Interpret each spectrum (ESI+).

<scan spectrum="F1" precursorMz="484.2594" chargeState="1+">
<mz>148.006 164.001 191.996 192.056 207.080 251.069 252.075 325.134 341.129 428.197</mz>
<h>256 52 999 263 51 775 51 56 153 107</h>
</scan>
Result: Ranked ion formulas (unconfirmed): C25H39N3NaO3S+ (score 0.09, explains 100%). Losses from the precursor: C4H8 to 428.197. tR 252 s.

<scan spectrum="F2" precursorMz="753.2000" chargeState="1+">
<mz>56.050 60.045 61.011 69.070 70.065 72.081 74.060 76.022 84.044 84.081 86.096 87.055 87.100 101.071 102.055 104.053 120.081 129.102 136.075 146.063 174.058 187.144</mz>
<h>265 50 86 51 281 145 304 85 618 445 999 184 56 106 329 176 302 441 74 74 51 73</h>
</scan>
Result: By mass alone: 129.102 C6H13N2O+, 120.081 C8H10N+, 102.055 C4H8NO2+, 101.071 C4H9N2O+, 87.055 C3H7N2O+, 86.096 C5H12N+, 84.081 C5H10N+, 84.044 C4H6NO+, 74.060 C3H8NO+, 72.081 C4H10N+, 70.065 C4H8N+, 69.070 C5H9+, 56.050 C3H6N+. Possible markers: 120.081 (phenylalanine immonium), 86.096 (leucine or isoleucine immonium), 84.081 (lysine or pipecolate immonium). tR 254 s.

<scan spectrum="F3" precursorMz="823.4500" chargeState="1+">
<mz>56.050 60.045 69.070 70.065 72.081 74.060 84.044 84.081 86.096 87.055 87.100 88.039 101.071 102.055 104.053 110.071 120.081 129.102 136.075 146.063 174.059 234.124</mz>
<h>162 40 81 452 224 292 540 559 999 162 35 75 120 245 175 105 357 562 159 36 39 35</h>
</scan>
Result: By mass alone: 136.075 C8H10NO+, 129.102 C6H13N2O+, 120.081 C8H10N+, 110.071 C5H8N3+, 102.055 C4H8NO2+, 101.071 C4H9N2O+, 88.039 C3H6NO2+, 87.055 C3H7N2O+, 86.096 C5H12N+, 84.081 C5H10N+, 84.044 C4H6NO+, 74.060 C3H8NO+, 72.081 C4H10N+, 70.065 C4H8N+, 69.070 C5H9+, 56.050 C3H6N+. Possible markers: 136.075 (tyrosine immonium), 120.081 (phenylalanine immonium), 86.096 (leucine or isoleucine immonium). tR 258 s.

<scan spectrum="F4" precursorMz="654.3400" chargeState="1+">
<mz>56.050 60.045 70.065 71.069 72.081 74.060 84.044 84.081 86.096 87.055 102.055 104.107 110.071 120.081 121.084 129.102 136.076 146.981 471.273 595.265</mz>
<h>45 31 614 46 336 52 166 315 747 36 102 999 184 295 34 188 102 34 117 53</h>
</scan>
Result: By mass alone: 136.076 C8H10NO+, 120.081 C8H10N+, 110.071 C5H8N3+, 104.107 C5H14NO+, 102.055 C4H8NO2+, 86.096 C5H12N+, 84.081 C5H10N+, 84.044 C4H6NO+, 74.060 C3H8NO+, 72.081 C4H10N+, 70.065 C4H8N+. Possible markers: 120.081 (phenylalanine immonium), 110.071 (histidine immonium), 104.107 (choline). tR 263 s.

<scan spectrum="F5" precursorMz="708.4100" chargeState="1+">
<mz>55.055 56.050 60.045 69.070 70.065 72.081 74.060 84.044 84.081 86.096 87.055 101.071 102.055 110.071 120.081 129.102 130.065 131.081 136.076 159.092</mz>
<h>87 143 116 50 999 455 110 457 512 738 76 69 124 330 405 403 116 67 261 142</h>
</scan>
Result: Best ion formula, uncertain: C42H54N5O5+. Estimated probability 0.52. tR 270 s.
Peak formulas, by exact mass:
- m/z 55.055 C4H7+
- m/z 56.050 C3H6N+
- m/z 60.045 C2H6NO+
- m/z 69.070 C5H9+
- m/z 70.065 C4H8N+
- m/z 72.081 C4H10N+
- m/z 74.060 C3H8NO+
- m/z 84.044 C4H6NO+
- m/z 84.081 C5H10N+
- m/z 86.096 C5H12N+
- m/z 87.055 C3H7N2O+
- m/z 101.071 C4H9N2O+
- m/z 102.055 C4H8NO2+
- m/z 110.071 C5H8N3+
- m/z 120.081 C8H10N+
- m/z 129.102 C6H13N2O+
- m/z 130.065 C9H8N+
- m/z 131.081 C5H11N2O2+
- m/z 136.076 C8H10NO+
- m/z 159.092 C10H11N2+

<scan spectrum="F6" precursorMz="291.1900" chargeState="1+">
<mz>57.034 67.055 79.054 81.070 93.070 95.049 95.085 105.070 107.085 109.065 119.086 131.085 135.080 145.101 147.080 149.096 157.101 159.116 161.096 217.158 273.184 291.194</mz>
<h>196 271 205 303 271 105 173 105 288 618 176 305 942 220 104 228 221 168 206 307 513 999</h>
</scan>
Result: By mass alone: 159.116 C12H15+, 157.101 C12H13+, 145.101 C11H13+, 131.085 C10H11+, 119.086 C9H11+, 107.085 C8H11+, 105.070 C8H9+, 95.085 C7H11+, 93.070 C7H9+, 81.070 C6H9+, 79.054 C6H7+, 67.055 C5H7+, 57.034 C3H5O+. tR 270 s.

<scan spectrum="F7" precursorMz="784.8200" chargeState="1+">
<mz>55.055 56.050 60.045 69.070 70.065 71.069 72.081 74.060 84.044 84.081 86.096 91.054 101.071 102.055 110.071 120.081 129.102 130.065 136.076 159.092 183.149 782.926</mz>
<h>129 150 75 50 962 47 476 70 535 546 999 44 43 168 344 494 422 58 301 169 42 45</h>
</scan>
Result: By mass alone: 159.092 C10H11N2+, 136.076 C8H10NO+, 130.065 C9H8N+, 129.102 C6H13N2O+, 120.081 C8H10N+, 110.071 C5H8N3+, 102.055 C4H8NO2+, 86.096 C5H12N+, 84.081 C5H10N+, 84.044 C4H6NO+, 74.060 C3H8NO+, 72.081 C4H10N+, 70.065 C4H8N+, 69.070 C5H9+, 60.045 C2H6NO+, 56.050 C3H6N+, 55.055 C4H7+. Possible markers: 159.092 (tryptophan immonium), 136.076 (tyrosine immonium), 120.081 (phenylalanine immonium). tR 274 s.

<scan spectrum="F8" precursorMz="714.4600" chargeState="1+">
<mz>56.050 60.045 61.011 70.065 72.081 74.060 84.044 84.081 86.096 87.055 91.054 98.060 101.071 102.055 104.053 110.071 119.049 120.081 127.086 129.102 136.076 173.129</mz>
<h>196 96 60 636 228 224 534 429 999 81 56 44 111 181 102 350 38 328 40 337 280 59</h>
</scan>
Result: By mass alone: 136.076 C8H10NO+, 129.102 C6H13N2O+, 120.081 C8H10N+, 110.071 C5H8N3+, 102.055 C4H8NO2+, 101.071 C4H9N2O+, 91.054 C7H7+, 87.055 C3H7N2O+, 86.096 C5H12N+, 84.081 C5H10N+, 84.044 C4H6NO+, 74.060 C3H8NO+, 72.081 C4H10N+, 70.065 C4H8N+, 60.045 C2H6NO+, 56.050 C3H6N+. Possible markers: 136.076 (tyrosine immonium), 120.081 (phenylalanine immonium), 110.071 (histidine immonium). tR 276 s.

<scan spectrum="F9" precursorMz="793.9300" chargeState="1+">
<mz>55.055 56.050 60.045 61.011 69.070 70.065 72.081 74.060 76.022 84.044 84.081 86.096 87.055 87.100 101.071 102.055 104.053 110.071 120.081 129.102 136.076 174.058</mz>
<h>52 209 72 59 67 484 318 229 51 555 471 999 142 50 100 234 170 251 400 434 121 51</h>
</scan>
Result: By mass alone: 136.076 C8H10NO+, 129.102 C6H13N2O+, 120.081 C8H10N+, 110.071 C5H8N3+, 102.055 C4H8NO2+, 101.071 C4H9N2O+, 87.055 C3H7N2O+, 86.096 C5H12N+, 84.081 C5H10N+, 84.044 C4H6NO+, 74.060 C3H8NO+, 72.081 C4H10N+, 70.065 C4H8N+, 69.070 C5H9+, 60.045 C2H6NO+, 56.050 C3H6N+, 55.055 C4H7+. Possible markers: 120.081 (phenylalanine immonium), 110.071 (histidine immonium), 86.096 (leucine or isoleucine immonium). tR 278 s.

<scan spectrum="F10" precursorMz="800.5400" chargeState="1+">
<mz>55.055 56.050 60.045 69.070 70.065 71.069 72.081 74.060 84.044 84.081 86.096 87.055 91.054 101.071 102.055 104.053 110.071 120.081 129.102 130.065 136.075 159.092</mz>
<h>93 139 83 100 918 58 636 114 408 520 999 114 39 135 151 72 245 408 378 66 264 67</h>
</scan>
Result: By mass alone: 159.092 C10H11N2+, 136.075 C8H10NO+, 130.065 C9H8N+, 129.102 C6H13N2O+, 120.081 C8H10N+, 110.071 C5H8N3+, 102.055 C4H8NO2+, 101.071 C4H9N2O+, 87.055 C3H7N2O+, 86.096 C5H12N+, 84.081 C5H10N+, 84.044 C4H6NO+, 74.060 C3H8NO+, 72.081 C4H10N+, 70.065 C4H8N+, 69.070 C5H9+, 60.045 C2H6NO+, 56.050 C3H6N+, 55.055 C4H7+. Possible markers: 136.075 (tyrosine immonium), 120.081 (phenylalanine immonium), 110.071 (histidine immonium). tR 279 s.

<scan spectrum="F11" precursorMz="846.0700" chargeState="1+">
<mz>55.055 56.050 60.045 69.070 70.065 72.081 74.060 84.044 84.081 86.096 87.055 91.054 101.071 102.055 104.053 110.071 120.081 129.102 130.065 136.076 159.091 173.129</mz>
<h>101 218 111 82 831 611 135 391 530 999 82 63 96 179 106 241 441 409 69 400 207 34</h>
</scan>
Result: By mass alone: 159.091 C10H11N2+, 136.076 C8H10NO+, 130.065 C9H8N+, 129.102 C6H13N2O+, 120.081 C8H10N+, 110.071 C5H8N3+, 102.055 C4H8NO2+, 101.071 C4H9N2O+, 91.054 C7H7+, 87.055 C3H7N2O+, 86.096 C5H12N+, 84.081 C5H10N+, 84.044 C4H6NO+, 74.060 C3H8NO+, 72.081 C4H10N+, 70.065 C4H8N+, 69.070 C5H9+, 60.045 C2H6NO+, 56.050 C3H6N+, 55.055 C4H7+. Possible markers: 159.091 (tryptophan immonium), 136.076 (tyrosine immonium), 120.081 (phenylalanine immonium). tR 285 s.

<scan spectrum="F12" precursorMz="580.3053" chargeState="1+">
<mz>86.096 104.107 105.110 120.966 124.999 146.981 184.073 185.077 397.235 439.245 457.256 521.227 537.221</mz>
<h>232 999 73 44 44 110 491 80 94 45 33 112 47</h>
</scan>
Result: By mass alone: 104.107 C5H14NO+, 86.096 C5H12N+. Possible markers: 104.107 (choline). tR 288 s.

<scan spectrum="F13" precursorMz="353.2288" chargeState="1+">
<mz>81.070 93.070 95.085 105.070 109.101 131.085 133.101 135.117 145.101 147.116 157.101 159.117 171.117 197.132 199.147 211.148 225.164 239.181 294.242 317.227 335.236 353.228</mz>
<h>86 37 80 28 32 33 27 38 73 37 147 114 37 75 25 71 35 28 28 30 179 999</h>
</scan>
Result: By mass alone: 171.117 C13H15+, 159.117 C12H15+, 157.101 C12H13+, 147.116 C11H15+, 145.101 C11H13+, 135.117 C10H15+, 133.101 C10H13+, 131.085 C10H11+, 109.101 C8H13+, 105.070 C8H9+, 95.085 C7H11+, 93.070 C7H9+, 81.070 C6H9+. tR 294 s.

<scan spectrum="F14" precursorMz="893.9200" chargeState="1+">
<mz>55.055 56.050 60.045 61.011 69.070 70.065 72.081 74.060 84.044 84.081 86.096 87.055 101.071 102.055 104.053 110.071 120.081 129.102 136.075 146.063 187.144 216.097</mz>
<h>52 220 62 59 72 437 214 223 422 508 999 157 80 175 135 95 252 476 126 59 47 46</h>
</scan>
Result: By mass alone: 129.102 C6H13N2O+, 120.081 C8H10N+, 110.071 C5H8N3+, 102.055 C4H8NO2+, 101.071 C4H9N2O+, 87.055 C3H7N2O+, 86.096 C5H12N+, 84.081 C5H10N+, 84.044 C4H6NO+, 74.060 C3H8NO+, 72.081 C4H10N+, 70.065 C4H8N+, 69.070 C5H9+, 60.045 C2H6NO+, 56.050 C3H6N+, 55.055 C4H7+. Possible markers: 120.081 (phenylalanine immonium), 86.096 (leucine or isoleucine immonium), 84.081 (lysine or pipecolate immonium). tR 294 s.

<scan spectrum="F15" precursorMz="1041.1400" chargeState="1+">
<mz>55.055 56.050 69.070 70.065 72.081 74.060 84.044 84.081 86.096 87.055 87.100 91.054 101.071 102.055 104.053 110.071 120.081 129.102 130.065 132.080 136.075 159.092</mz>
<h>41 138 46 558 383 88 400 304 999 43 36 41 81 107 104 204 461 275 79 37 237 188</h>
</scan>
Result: By mass alone: 159.092 C10H11N2+, 136.075 C8H10NO+, 130.065 C9H8N+, 129.102 C6H13N2O+, 120.081 C8H10N+, 110.071 C5H8N3+, 102.055 C4H8NO2+, 101.071 C4H9N2O+, 86.096 C5H12N+, 84.081 C5H10N+, 84.044 C4H6NO+, 74.060 C3H8NO+, 72.081 C4H10N+, 70.065 C4H8N+, 56.050 C3H6N+. Possible markers: 159.092 (tryptophan immonium), 136.075 (tyrosine immonium), 120.081 (phenylalanine immonium). tR 295 s.

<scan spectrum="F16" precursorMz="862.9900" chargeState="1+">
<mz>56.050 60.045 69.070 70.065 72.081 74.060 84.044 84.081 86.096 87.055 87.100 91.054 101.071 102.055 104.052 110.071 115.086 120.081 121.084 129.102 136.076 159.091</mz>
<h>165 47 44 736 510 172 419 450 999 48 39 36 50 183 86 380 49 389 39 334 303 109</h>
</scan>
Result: By mass alone: 159.091 C10H11N2+, 136.076 C8H10NO+, 129.102 C6H13N2O+, 120.081 C8H10N+, 110.071 C5H8N3+, 102.055 C4H8NO2+, 101.071 C4H9N2O+, 86.096 C5H12N+, 84.081 C5H10N+, 84.044 C4H6NO+, 74.060 C3H8NO+, 72.081 C4H10N+, 70.065 C4H8N+, 56.050 C3H6N+. Possible markers: 136.076 (tyrosine immonium), 120.081 (phenylalanine immonium), 110.071 (histidine immonium). tR 297 s.

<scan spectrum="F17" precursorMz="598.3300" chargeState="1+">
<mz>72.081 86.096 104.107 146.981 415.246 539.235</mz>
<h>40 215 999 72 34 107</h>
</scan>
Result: By mass alone: 104.107 C5H14NO+, 86.096 C5H12N+. Possible markers: 104.107 (choline), 86.096 (leucine or isoleucine immonium). tR 307 s.

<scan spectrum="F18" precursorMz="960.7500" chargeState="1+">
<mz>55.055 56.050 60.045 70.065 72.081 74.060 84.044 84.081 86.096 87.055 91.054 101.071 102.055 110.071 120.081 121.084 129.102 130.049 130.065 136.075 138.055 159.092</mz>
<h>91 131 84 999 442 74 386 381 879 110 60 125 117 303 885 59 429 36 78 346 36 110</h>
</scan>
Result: By mass alone: 159.092 C10H11N2+, 136.075 C8H10NO+, 130.065 C9H8N+, 129.102 C6H13N2O+, 120.081 C8H10N+, 110.071 C5H8N3+, 102.055 C4H8NO2+, 101.071 C4H9N2O+, 91.054 C7H7+, 87.055 C3H7N2O+, 86.096 C5H12N+, 84.081 C5H10N+, 84.044 C4H6NO+, 74.060 C3H8NO+, 72.081 C4H10N+, 70.065 C4H8N+, 60.045 C2H6NO+, 56.050 C3H6N+, 55.055 C4H7+. Possible markers: 136.075 (tyrosine immonium), 120.081 (phenylalanine immonium), 110.071 (histidine immonium). tR 311 s.

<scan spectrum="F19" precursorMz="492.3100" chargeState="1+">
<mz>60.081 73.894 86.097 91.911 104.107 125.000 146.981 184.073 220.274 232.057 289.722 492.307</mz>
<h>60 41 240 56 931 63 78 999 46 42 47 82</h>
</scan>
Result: A weak lead: LPC 16:2, C24H46NO7P, [M+H]+. Estimated probability 0.66. tR 331 s.
Peak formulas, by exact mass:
- m/z 60.081 C3H10N+
- m/z 86.097 C5H12N+
- m/z 104.107 C5H14NO+
- m/z 125.000 C2H6O4P+
- m/z 184.073 C5H15NO4P+
- m/z 232.057 C5H15NO7P+
- m/z 492.307 C24H47NO7P+ (precursor)

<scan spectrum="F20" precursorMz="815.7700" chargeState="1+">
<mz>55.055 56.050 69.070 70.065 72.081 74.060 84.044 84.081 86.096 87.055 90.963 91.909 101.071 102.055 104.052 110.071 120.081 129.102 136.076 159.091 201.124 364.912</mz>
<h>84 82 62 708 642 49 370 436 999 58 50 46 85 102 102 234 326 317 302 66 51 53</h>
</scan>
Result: By mass alone: 159.091 C10H11N2+, 136.076 C8H10NO+, 129.102 C6H13N2O+, 120.081 C8H10N+, 102.055 C4H8NO2+, 101.071 C4H9N2O+, 87.055 C3H7N2O+, 86.096 C5H12N+, 84.081 C5H10N+, 84.044 C4H6NO+, 72.081 C4H10N+, 70.065 C4H8N+, 69.070 C5H9+, 56.050 C3H6N+, 55.055 C4H7+. Possible markers: 136.076 (tyrosine immonium), 120.081 (phenylalanine immonium), 86.096 (leucine or isoleucine immonium). tR 334 s.

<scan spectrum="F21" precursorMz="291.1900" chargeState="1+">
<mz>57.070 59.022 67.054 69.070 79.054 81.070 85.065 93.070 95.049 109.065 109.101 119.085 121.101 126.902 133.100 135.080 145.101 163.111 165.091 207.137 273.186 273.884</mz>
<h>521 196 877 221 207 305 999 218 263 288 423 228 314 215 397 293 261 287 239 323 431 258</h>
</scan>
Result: Ranked ion formulas (unconfirmed): C13H27N2O5+ (score 0.30, explains 82%). By mass alone: 145.101 C11H13+, 133.100 C10H13+, 121.101 C9H13+, 119.085 C9H11+, 109.101 C8H13+, 93.070 C7H9+, 85.065 C5H9O+, 81.070 C6H9+, 79.054 C6H7+, 69.070 C5H9+, 67.054 C5H7+, 57.070 C4H9+. tR 336 s.

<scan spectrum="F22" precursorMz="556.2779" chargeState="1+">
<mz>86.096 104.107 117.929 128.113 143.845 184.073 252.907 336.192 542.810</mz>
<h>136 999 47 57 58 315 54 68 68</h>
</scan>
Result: A weak lead: LPC 18:3, C26H48NO7P, [M+K]+. This scan alone may not settle the call. Estimated probability 0.68. tR 347 s.
Peak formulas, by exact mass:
- m/z 86.096 C5H12N+
- m/z 104.107 C5H14NO+

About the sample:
Species: Mus musculus
Acquired on: Q Exactive
Preparation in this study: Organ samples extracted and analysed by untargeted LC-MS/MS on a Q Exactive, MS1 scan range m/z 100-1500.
Sex: female
Project: ABX 3D Mouse Plates 22-28
